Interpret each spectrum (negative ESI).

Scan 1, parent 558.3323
{[78.958,135]|[152.995,51]|[168.043,32]|[224.070,98]|[242.080,26]|[281.246,48] C18H33O2-|[283.262,999] C18H35O2-|[284.268,115]|[508.336,56]}
What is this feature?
Likely the lipid LPC 18:0 (C26H54NO7P, [M+Cl]-).

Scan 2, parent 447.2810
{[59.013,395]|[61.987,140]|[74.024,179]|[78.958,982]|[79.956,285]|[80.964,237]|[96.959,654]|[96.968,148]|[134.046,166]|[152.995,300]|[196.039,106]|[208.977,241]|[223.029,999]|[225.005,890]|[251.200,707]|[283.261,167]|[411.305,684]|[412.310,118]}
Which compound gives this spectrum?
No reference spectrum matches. Formula: undetermined. Small ions: 134.046 C5H4N5-, 74.024 C2H4NO2-, 59.013 C2H3O2-. Possible markers: 134.046 (deprotonated adenine), 74.024 (glycinate).

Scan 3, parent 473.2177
{[59.013,999] C2H3O2-}
Which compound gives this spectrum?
Ion formula probably C26H33O8-. This scan alone may not settle the call.
Chance of each structure for C24H30O6 [M+CH3COO]-: 11% CC(=O)OCC(=O)C1(O)C(C)CC2C3CCC4=CC(=O)C=CC4(C)C3C(=O)CC21C | 89% none of these

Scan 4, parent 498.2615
{[59.013,265] C2H3O2-|[61.987,28]|[78.958,359] O3P-|[83.049,26]|[140.011,180] C2H7NO4P-|[152.995,233] C3H6O5P-|[153.997,30]|[177.089,23]|[196.038,88]|[203.179,103] C15H23-|[214.049,185] C12H8NO3-|[223.169,24]|[229.194,23]|[257.227,364] C19H29-|[258.231,35]|[283.206,23]|[301.218,999]|[302.220,117]}
Annotation?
The ion is C25H41NO7P-. Likely class: Glycerophospholipids.

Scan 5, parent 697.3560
{[59.013,71] C2H3O2-|[78.958,130] O3P-|[96.968,27]|[115.039,215] C5H7O3-|[152.995,73] C3H6O5P-|[241.012,85]|[283.262,999] C18H35O2-|[284.268,96]}
Annotation?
A weak lead: PI 23:1;O, C32H59O14P, [M-H]-.

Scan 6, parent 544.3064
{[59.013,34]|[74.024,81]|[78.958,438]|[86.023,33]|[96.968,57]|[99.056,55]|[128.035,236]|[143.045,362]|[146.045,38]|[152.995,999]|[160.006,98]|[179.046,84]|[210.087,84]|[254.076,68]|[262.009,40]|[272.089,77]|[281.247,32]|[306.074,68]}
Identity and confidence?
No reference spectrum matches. Formula: undetermined. Small ions: 143.045 C5H7N2O3-, 128.035 C5H6NO3-, 99.056 C4H7N2O-, 74.024 C2H4NO2-.

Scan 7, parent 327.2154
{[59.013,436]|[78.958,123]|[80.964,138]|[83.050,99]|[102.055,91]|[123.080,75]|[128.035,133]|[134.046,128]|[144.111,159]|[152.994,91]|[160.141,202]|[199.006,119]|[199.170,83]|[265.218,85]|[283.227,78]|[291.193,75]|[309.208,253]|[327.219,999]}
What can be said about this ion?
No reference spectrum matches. Formula: undetermined. Precursor loses 2 H2O to 291.193. Small ions: 102.055 C4H8NO2-, 83.050 C5H7O-, 59.013 C2H3O2-.

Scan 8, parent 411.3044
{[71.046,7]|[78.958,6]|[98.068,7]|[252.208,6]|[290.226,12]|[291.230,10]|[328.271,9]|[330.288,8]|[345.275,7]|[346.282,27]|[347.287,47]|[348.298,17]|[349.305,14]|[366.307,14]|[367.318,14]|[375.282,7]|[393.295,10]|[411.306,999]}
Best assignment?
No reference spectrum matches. Formula: undetermined. Precursor loses 2 H2O to 375.282, CH2O2 + H2O to 347.287.

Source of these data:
Organism listed for the study: Rattus norvegicus
MS platform: Thermo Q Exactive HF-X Orbitrap
This injection: method: negative ion mode, reversed phase HSS T3; chromatography: Reversed phase; ACQUITY UPLC HSS T3 (100 x 2.1mm,1.8um); material: Rat H9C2 cell line
Study: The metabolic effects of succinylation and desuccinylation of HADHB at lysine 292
